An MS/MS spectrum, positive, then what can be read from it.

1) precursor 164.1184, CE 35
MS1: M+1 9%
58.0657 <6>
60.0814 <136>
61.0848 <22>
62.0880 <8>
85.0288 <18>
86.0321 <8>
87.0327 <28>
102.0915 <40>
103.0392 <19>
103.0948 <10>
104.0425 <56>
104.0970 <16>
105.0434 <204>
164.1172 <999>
The ion is C7H16NO3+. The selected precursor is its M+2 isotope peak. RT = 6.1 min

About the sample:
Organism or sample type: Mus musculus
MS platform: Thermo Q Exactive Orbitrap
Preparation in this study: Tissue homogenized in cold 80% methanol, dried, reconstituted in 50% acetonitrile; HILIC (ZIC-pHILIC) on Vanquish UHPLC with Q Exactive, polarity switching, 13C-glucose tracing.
Material: placenta
Method: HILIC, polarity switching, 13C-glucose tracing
Genotype: Akita (diabetic dam)
This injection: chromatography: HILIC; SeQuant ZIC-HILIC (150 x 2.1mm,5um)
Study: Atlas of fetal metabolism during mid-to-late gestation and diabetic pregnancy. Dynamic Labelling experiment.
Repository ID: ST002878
